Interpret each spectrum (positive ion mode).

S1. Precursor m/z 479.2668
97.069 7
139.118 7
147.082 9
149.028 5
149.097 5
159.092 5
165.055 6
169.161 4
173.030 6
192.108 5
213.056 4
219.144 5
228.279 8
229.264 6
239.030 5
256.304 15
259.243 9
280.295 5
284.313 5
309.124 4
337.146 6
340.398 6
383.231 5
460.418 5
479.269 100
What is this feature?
Tentative composition C28H41NaO3P+. Another ion of the same compound would help confirm this. tR 482 s.

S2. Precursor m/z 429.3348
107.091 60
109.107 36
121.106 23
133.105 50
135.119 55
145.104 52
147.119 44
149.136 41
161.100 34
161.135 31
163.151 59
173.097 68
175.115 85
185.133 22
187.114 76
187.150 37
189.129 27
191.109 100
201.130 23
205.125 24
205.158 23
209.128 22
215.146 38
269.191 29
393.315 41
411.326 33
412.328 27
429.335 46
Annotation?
Mass differences fit H2O to 411.326, 2 H2O to 393.315. No formula scored well. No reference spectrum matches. tR 487 s.

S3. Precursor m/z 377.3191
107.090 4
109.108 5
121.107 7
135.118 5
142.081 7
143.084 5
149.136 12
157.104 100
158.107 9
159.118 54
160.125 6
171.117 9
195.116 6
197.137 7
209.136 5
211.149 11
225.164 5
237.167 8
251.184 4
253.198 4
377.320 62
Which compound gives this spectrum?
Tentative composition C28H41+. Another ion of the same compound would help confirm this. tR 488 s.

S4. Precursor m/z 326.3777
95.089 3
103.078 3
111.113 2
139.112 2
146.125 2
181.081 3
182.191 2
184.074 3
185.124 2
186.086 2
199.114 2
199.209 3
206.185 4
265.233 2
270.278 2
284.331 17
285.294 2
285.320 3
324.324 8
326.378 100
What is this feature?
Tentative composition C22H48N+. tR 497 s.

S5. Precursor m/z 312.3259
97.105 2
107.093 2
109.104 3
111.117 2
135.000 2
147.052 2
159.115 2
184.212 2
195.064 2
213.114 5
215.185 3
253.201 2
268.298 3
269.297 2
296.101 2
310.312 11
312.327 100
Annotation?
Tentative composition C20H42NO+. tR 500 s.

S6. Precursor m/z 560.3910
107.054 4
162.128 5 C11H16N+
163.111 4 C9H16NaO+
181.127 3
190.123 11 C12H16NO+
208.132 7 C10H19NNaO2+
216.101 11 C11H15NNaO2+
217.104 5
234.114 3 C13H16NO3+
236.129 29
237.129 7 C17H17O+
252.124 5
254.137 28 C11H21NNaO4+
276.120 6 C13H19NNaO4+
303.157 7 C16H24NaO4+
305.175 5
336.143 6 C15H23NNaO6+
344.254 3
386.226 4
388.248 27 C21H35NNaO4+
389.248 6
448.265 24
449.272 10
498.346 6
500.369 31
501.374 10
558.416 3
560.391 100 C31H55NNaO6+ precursor
Which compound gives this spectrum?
Ion C31H55NNaO6+, likely [M+Na]+ of C31H55NO6; structure open. This scan alone may not settle the call. tR 502 s.

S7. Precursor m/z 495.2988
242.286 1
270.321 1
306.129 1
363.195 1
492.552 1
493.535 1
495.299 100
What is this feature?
Tentative composition C33H39N2O2+. This scan alone may not settle the call. tR 507 s.

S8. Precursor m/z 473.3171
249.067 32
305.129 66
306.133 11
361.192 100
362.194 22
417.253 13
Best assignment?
Tentative formulas, best first: C31H41N2O2+, score 0.10. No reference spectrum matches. tR 507 s.

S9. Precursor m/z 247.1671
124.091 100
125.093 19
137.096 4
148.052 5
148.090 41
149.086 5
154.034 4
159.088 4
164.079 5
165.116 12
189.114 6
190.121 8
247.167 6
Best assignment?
Tentative composition C12H19N6+. This spectrum alone may not be enough to confirm it. Much of the strong signal is not assigned to this ion. tR 511 s.

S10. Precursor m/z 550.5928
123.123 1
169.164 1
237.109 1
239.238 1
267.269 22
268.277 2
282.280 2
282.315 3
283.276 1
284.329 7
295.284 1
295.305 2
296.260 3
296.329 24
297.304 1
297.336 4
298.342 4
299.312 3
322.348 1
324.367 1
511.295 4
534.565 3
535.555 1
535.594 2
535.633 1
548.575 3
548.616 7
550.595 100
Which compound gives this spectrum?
Tentative composition C37H76NO+. This scan alone may not settle the call. tR 514 s.

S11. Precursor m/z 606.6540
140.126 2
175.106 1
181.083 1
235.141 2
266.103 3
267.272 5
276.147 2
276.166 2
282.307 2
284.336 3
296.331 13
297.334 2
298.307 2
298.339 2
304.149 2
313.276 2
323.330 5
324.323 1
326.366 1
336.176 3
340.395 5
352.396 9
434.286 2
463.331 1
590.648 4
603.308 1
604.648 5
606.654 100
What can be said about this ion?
Tentative composition C41H84NO+. This scan alone may not settle the call. tR 514 s.

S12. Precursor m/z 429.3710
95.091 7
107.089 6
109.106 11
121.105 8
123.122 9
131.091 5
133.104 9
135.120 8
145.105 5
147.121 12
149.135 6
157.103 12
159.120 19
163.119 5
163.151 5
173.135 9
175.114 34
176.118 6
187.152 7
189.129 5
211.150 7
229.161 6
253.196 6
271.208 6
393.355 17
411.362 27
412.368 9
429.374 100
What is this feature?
Ion formula C29H49O2+; adduct and structure open. This scan alone may not settle the call. tR 516 s.

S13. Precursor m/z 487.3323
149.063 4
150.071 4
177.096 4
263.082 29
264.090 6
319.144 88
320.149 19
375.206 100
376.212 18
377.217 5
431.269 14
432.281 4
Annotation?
Tentative composition C30H48O3P+. This scan alone may not settle the call. tR 518 s.

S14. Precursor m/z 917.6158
149.062 5
163.114 4 C11H15O+
219.175 8 C15H23O+
259.169 13 C17H23O2+
267.123 5 C14H19O5+
415.174 100 C30H23O2+
416.178 24
471.236 76 C34H31O2+
472.238 22
527.300 78 C31H43O7+
528.302 26
529.304 7
563.227 24 C32H35O9+
564.232 6
581.237 27 C32H37O10+
582.240 9
583.363 6 C35H51O7+
619.286 15
620.292 5
637.299 13
638.304 4
675.350 12
676.357 5
693.365 4 C40H53O10+
731.416 11 C44H59O9+
732.416 5
Annotation?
Tentatively CC(C)(C)c1cc(CCC(=O)OCC(CO)(COC(=O)CCc2cc(C(C)(C)C)c(O)c(C(C)(C)C)c2)COC(=O)CCc2cc(C(C)(C)C)c(O)c(C(C)(C)C)c2)cc(C(C)(C)C)c1O (C56H84O10, [M+H]+). This scan alone may not settle the call. tR 523 s.
Chance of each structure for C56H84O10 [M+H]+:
  CC(C)(C)c1cc(CCC(=O)OCC(CO)(COC(=O)CCc2cc(C(C)(C)C)c(O)c(C(C)(C)C)c2)COC(=O)CCc2cc(C(C)(C)C)c(O)c(C(C)(C)C)c2)cc(C(C)(C)C)c1O, p=68%
  not listed, p=32%

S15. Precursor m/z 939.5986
219.176 1 C15H23O+
415.175 4
416.179 4
417.183 2
471.239 3
472.236 3
473.244 1
527.299 3
528.296 4
529.301 2
563.214 1
581.246 1 C32H37O10+
582.253 2 C32H38O10+•
583.240 2
583.362 1
584.361 1
619.292 1
637.297 1 C34H46NaO10+
638.297 1
639.293 1 C37H44NaO8+
640.426 1
661.408 1 C39H58NaO7+
676.345 1
694.367 1
732.415 1
733.423 1
937.580 1
939.597 100 C56H84NaO10+ precursor
Best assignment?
Tentative composition C56H84NaO10+. tR 523 s.
Chance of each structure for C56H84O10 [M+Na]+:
  CC(C)(C)c1cc(CCC(=O)OCC(CO)(COC(=O)CCc2cc(C(C)(C)C)c(O)c(C(C)(C)C)c2)COC(=O)CCc2cc(C(C)(C)C)c(O)c(C(C)(C)C)c2)cc(C(C)(C)C)c1O, p=38%
  not listed, p=62%

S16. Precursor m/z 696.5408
178.160 9 C12H20N+
206.191 100 C14H24N+
207.195 13
234.223 11 C16H28N+
516.477 20
517.475 5
518.494 4 C34H64NO2+
Annotation?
A weak lead: HexCer 34:3;O2, C40H73NO8, [M+H]+. tR 524 s.

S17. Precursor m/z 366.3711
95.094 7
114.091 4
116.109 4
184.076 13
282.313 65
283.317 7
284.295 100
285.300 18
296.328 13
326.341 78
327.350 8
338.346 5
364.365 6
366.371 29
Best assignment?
Ion formula C24H48NO+; adduct and structure open. This scan alone may not settle the call. tR 527 s.

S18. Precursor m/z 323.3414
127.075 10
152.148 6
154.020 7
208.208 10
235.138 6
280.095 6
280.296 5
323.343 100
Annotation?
Tentative composition C21H43N2+. tR 536 s.

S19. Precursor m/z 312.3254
95.091 1
96.086 1
97.108 2
98.103 3
109.107 1
111.121 1
140.148 1
252.270 1 C17H34N+ loss of C3H8O
266.286 1 C18H36N+ loss of C2H6O
280.301 1 C19H38N+ loss of CH4O
294.315 14 C20H40N+ loss of H2O
295.319 3
310.310 1
312.326 100 C20H42NO+ precursor
Which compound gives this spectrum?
Ion C20H42NO+, likely [M+H]+ of C20H41NO; structure open. tR 539 s.

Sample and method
Source: Trachymyrmex septentrionalis
MS platform: impact
Study design: Extracts of Trachymyrmex septentrionalis fungus garden and ants (adults, and treated groups) colonized or treated with three Trichoderma strains, compared with PBS control. The design aims to profile metabolites produced by Trichoderma in fungus gardens.
Extract: dichloromethane-methanol 2:1
Treatment: Trichoderma sp. JKS1921
Material: ant
Dataset: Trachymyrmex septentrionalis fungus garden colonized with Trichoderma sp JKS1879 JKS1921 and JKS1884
Tags: Fungus garden, Trichoderma
